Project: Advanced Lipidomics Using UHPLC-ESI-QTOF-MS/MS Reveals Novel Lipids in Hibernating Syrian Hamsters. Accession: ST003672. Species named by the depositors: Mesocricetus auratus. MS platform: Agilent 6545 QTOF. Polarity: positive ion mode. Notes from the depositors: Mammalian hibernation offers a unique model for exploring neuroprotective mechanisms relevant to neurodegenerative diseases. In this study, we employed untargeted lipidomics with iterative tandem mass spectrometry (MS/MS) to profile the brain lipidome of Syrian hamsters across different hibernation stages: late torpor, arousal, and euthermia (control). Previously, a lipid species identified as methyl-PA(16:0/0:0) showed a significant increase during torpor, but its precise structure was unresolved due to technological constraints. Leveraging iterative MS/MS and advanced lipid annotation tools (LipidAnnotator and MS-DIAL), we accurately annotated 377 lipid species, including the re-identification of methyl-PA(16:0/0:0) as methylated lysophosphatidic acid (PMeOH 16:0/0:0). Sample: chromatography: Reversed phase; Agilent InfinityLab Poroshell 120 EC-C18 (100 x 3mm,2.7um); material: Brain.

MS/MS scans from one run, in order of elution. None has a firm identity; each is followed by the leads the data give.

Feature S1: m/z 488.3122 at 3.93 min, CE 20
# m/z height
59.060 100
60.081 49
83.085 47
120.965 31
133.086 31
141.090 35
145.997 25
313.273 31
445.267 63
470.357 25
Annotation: Ion formula probably C23H48NNaO6P+. Another ion of the same compound would help confirm this.
Assigned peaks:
- m/z 445.267 C21H43NaO6P+ (loss of C2H5N)
- m/z 313.273 C19H37O3+ (loss of C4H11NNaO3P)
- m/z 145.997 C2H6NNaO3P+
- m/z 141.090 C8H13O2+
- m/z 83.085 C6H11+
- m/z 60.081 C3H10N+

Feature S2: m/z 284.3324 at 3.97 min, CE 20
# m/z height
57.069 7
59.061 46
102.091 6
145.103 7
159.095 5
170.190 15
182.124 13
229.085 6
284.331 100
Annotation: Low-mass fragments fit 170.190 C11H24N+, 59.061 C2H7N2+, 57.069 C4H9+. No confident formula. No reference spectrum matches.

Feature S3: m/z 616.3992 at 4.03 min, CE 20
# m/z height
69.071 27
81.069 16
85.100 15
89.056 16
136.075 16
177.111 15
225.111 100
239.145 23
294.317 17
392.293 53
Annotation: Low-mass fragments fit 85.100 C6H13+, 69.071 C5H9+. No confident formula. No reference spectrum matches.

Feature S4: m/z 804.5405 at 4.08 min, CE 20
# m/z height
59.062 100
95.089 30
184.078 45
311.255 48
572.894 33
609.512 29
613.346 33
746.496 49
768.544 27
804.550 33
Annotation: Low-mass fragments fit 59.062 C2H7N2+. No confident formula. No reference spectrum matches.

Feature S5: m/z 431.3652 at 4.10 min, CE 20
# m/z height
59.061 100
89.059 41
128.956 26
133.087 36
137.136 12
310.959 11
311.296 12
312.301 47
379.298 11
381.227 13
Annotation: Low-mass fragments fit 89.059 C4H9O2+, 59.061 C2H7N2+. Commonly read as 89.059 (polyethylene glycol unit), though other structures fit. No confident formula. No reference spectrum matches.

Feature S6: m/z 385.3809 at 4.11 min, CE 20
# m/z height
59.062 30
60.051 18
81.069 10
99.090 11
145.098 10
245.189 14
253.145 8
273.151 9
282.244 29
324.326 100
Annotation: Low-mass fragments fit 59.062 C2H7N2+. No confident formula. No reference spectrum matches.

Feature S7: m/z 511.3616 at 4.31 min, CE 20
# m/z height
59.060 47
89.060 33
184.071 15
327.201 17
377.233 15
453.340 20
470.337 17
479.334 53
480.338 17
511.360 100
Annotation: Ion formula probably C25H53NO7P+. What was isolated is the M+1 isotope of that ion.

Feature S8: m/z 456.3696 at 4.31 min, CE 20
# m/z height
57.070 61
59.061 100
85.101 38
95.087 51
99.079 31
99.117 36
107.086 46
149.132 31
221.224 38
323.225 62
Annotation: Low-mass fragments fit 99.117 C7H15+, 95.087 C7H11+, 85.101 C6H13+, 59.061 C2H7N2+, 57.070 C4H9+. Formula candidates: C27H46N5O+, score 0.23. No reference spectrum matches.

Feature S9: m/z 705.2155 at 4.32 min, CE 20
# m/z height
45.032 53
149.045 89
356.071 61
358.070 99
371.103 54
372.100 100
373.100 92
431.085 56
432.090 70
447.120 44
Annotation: Low-mass fragments fit 45.032 C2H5O+. No confident formula. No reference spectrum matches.

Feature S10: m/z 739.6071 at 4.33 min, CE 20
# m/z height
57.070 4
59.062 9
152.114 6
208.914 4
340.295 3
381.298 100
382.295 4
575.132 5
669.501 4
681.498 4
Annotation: Tentatively the lipid MG 18:0 (C21H42O4, [2M+Na]+). Another ion of the same compound would help confirm this.
Assigned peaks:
- m/z 57.070 C4H9+

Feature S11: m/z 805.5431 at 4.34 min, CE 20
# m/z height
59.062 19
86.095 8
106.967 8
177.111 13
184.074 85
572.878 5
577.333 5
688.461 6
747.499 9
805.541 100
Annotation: Low-mass fragments fit 86.095 C5H12N+, 59.062 C2H7N2+. No confident formula. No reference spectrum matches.

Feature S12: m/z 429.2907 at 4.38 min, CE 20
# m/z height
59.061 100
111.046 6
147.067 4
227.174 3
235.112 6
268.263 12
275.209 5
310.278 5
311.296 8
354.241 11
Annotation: Low-mass fragments fit 111.046 C6H7O2+, 59.061 C2H7N2+. No confident formula. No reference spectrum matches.

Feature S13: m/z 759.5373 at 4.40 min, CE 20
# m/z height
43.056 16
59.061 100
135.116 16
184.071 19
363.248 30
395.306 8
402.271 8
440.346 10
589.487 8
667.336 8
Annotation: Low-mass fragments fit 59.061 C2H7N2+, 43.056 C3H7+. No confident formula. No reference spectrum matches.

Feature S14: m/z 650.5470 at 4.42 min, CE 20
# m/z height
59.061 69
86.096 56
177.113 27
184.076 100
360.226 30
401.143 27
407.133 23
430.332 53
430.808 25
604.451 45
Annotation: Low-mass fragments fit 86.096 C5H12N+, 59.061 C2H7N2+. Commonly read as 86.096 (leucine or isoleucine immonium), though other structures fit. No confident formula. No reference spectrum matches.

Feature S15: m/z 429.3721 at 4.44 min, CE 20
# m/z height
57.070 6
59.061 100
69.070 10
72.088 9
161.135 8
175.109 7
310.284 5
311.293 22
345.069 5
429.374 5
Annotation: Low-mass fragments fit 69.070 C5H9+, 59.061 C2H7N2+, 57.070 C4H9+. No confident formula. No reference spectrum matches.
